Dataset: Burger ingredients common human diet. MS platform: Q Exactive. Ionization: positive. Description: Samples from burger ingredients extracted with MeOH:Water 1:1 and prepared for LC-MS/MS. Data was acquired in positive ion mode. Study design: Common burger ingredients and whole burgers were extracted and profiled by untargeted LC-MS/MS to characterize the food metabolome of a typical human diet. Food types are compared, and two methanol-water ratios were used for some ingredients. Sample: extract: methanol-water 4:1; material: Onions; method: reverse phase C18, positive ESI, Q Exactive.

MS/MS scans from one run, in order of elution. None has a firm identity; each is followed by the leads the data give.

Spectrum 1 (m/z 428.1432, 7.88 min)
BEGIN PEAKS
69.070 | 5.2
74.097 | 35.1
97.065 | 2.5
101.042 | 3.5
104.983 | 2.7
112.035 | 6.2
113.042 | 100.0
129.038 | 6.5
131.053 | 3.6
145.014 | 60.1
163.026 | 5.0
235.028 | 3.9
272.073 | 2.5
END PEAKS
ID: Small ions: 74.097 C4H12N+, 69.070 C5H9+.

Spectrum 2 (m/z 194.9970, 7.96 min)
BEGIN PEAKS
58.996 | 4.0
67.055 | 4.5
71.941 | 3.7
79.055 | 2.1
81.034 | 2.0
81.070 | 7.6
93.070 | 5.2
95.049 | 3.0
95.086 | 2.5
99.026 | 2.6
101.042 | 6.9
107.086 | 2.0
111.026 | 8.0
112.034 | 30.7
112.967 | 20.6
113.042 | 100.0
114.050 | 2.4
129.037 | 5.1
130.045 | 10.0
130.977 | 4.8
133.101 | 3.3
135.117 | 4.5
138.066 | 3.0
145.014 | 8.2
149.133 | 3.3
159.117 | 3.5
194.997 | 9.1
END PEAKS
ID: Unassigned.

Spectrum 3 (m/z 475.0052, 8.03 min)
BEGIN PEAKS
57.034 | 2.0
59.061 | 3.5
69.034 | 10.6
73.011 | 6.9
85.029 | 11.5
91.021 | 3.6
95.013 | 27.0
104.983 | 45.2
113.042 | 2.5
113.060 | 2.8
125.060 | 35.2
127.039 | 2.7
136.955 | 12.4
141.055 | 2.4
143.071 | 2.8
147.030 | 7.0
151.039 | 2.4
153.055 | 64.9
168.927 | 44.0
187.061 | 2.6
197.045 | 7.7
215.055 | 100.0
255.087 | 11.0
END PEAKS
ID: Small ions: 153.055 C8H9O3+, 125.060 C7H9O2+, 95.013 C5H3O2+, 85.029 C4H5O2+, 69.034 C4H5O+.

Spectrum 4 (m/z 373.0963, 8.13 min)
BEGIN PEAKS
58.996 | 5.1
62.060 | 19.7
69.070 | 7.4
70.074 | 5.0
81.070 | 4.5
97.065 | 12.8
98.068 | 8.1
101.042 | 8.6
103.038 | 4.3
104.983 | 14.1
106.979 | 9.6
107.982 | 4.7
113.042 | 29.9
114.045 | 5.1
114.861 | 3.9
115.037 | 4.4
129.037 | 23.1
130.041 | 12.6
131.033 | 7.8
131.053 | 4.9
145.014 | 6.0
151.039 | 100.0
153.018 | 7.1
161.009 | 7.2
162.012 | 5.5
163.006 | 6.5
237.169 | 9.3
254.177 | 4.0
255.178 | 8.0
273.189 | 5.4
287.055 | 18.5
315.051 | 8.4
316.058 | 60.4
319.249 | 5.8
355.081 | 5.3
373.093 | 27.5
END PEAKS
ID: Small ions: 130.041 C7H4N3+, 97.065 C6H9O+, 69.070 C5H9+, 62.060 C2H8NO+.

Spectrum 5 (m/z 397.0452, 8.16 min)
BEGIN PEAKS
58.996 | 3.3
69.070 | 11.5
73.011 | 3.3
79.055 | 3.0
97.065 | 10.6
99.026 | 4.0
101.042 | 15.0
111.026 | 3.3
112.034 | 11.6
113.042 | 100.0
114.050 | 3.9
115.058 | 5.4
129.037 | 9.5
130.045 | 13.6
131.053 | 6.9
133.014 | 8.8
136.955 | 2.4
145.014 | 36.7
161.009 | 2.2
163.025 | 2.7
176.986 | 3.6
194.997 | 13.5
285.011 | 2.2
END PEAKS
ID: Ranked ion formulas (unconfirmed): C14H13N4O8S+, score 0.70. If right, neutral C14H12N4O8S, [M+H]+. Under C14H13N4O8S+: assigned ions: 129.037 C6H9OS+, 113.042 C6H9S+, 99.026 C5H7S+, 97.065 C6H9O+.

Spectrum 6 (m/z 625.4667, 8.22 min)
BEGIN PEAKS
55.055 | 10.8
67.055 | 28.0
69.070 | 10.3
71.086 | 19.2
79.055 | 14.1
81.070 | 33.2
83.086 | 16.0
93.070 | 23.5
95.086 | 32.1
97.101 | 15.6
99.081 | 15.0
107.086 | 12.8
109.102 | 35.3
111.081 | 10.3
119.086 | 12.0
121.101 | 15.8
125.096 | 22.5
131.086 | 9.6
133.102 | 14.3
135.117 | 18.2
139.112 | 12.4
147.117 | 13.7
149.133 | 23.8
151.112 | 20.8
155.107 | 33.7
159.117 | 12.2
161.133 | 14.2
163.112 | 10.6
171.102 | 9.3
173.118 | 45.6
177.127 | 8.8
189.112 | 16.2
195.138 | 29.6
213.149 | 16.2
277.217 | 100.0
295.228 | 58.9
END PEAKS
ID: The ion is C36H65O8+. This scan alone may not settle the call.
Peak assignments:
55.055 C4H7+
67.055 C5H7+
69.070 C5H9+
71.086 C5H11+
79.055 C6H7+
81.070 C6H9+
83.086 C6H11+
93.070 C7H9+
95.086 C7H11+
97.101 C7H13+
99.081 C6H11O+
107.086 C8H11+
109.102 C8H13+
111.081 C7H11O+
119.086 C9H11+
121.101 C9H13+
125.096 C8H13O+
131.086 C10H11+
133.102 C10H13+
135.117 C10H15+
139.112 C9H15O+
147.117 C11H15+
149.133 C11H17+
151.112 C10H15O+
155.107 C9H15O2+
159.117 C12H15+
161.133 C12H17+
163.112 C11H15O+
171.102 C9H15O3+
173.118 C9H17O3+
177.127 C12H17O+
189.112 C9H17O4+
195.138 C12H19O2+
213.149 C12H21O3+
277.217 C18H29O2+
295.228 C18H31O3+

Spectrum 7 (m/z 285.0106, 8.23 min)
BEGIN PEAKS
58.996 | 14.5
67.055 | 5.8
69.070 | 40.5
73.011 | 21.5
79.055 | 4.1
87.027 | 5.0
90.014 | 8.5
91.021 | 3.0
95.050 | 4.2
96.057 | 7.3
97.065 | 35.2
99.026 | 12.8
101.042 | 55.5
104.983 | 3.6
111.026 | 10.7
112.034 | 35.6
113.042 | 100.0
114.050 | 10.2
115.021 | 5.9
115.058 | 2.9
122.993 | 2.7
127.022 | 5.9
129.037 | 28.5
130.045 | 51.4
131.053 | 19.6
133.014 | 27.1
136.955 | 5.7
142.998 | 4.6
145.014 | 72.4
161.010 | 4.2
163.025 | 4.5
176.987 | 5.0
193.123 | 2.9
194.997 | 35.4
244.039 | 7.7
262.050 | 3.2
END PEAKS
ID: Small ions: 69.070 C5H9+, 67.055 C5H7+.

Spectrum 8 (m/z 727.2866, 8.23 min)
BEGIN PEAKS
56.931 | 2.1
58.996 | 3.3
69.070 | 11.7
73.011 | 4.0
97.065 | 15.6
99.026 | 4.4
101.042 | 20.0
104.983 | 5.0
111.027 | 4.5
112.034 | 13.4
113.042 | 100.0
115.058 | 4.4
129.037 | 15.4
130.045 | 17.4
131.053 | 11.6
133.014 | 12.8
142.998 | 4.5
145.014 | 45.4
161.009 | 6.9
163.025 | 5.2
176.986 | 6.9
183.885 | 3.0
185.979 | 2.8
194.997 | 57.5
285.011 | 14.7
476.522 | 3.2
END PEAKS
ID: Small ions: 97.065 C6H9O+, 69.070 C5H9+.

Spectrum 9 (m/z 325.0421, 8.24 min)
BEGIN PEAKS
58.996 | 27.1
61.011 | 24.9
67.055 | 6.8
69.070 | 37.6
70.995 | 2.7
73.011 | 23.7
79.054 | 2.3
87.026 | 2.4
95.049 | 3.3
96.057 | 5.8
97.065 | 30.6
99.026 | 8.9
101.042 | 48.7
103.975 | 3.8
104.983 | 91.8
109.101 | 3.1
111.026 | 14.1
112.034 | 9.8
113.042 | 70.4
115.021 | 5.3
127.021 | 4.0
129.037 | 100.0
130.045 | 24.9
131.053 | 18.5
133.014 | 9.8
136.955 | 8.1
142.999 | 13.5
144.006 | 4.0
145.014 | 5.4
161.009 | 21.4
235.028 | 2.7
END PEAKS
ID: Small ions: 97.065 C6H9O+, 69.070 C5H9+, 67.055 C5H7+. Ranked ion formulas (unconfirmed): C12H13N4O3S2+, score 0.08.

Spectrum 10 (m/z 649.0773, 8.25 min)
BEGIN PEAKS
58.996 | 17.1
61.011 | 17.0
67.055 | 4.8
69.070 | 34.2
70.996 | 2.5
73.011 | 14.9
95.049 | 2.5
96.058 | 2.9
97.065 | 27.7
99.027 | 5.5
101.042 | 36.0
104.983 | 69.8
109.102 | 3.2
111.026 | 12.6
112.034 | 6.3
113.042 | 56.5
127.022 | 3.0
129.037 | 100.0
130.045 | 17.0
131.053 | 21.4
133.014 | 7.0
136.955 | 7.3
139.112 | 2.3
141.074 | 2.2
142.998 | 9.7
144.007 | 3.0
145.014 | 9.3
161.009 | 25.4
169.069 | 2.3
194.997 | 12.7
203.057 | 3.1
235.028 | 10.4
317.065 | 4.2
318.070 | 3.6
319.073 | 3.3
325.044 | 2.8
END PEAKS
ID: Small ions: 97.065 C6H9O+, 69.070 C5H9+.

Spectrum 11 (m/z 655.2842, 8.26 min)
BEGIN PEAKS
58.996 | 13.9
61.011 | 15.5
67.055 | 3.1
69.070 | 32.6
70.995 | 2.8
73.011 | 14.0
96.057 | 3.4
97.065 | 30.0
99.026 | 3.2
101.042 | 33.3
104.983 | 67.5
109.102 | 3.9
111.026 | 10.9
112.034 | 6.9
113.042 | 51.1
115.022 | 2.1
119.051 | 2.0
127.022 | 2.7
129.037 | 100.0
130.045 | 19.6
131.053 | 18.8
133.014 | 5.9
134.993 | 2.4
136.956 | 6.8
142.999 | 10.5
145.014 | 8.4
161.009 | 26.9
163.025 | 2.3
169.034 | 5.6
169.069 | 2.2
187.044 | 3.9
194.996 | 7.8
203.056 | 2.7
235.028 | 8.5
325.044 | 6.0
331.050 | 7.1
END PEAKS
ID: Small ions: 97.065 C6H9O+, 69.070 C5H9+.

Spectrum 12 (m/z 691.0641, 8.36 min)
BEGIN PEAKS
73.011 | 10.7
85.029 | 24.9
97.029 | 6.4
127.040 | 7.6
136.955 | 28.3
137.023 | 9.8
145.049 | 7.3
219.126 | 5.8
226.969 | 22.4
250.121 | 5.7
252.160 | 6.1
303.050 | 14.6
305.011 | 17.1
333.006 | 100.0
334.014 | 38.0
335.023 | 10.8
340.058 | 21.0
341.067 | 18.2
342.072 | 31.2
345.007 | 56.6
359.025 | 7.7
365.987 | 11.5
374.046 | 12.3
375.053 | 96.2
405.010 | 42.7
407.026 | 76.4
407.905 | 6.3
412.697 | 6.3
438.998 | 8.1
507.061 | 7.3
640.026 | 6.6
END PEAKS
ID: Small ions: 97.029 C5H5O2+, 85.029 C4H5O2+.

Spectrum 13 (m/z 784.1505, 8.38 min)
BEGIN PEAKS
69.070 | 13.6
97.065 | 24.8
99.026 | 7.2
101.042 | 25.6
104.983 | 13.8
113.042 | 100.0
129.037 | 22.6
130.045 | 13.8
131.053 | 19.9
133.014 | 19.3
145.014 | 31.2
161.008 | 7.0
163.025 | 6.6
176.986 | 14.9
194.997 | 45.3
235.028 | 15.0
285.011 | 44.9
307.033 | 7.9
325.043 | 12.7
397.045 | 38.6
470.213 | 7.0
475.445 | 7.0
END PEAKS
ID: Small ions: 145.014 C5H5O5+, 97.065 C6H9O+, 69.070 C5H9+.

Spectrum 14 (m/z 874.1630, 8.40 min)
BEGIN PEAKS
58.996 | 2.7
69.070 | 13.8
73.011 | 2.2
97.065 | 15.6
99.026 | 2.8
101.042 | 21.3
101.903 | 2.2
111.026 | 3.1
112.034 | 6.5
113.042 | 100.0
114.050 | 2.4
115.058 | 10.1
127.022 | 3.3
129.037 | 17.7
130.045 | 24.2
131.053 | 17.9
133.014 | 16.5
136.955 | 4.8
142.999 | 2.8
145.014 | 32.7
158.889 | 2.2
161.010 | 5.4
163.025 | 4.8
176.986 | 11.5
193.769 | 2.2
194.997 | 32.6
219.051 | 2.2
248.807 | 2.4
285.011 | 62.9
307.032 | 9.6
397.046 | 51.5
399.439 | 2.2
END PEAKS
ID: Small ions: 97.065 C6H9O+, 69.070 C5H9+.

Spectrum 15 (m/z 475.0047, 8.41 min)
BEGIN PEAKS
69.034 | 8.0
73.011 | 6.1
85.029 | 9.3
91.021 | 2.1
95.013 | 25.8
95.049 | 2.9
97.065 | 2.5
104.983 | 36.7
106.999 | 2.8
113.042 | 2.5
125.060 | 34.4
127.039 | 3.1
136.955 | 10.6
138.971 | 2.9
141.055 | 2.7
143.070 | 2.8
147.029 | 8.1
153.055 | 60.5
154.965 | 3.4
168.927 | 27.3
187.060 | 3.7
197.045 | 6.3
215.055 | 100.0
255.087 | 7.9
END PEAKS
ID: Small ions: 153.055 C8H9O3+, 125.060 C7H9O2+, 95.013 C5H3O2+, 85.029 C4H5O2+, 69.034 C4H5O+.

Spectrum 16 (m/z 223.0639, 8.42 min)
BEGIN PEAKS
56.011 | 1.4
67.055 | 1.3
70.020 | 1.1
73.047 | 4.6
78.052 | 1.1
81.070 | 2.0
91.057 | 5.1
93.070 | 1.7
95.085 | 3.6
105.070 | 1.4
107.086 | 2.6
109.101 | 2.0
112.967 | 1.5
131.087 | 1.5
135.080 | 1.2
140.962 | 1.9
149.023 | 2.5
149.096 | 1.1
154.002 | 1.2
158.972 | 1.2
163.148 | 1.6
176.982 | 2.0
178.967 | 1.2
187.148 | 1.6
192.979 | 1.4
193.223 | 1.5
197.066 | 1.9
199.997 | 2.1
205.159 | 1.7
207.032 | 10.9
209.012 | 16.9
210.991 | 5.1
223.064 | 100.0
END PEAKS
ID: Reads as chromium adduct ion (CrC7H18NO2Na+).
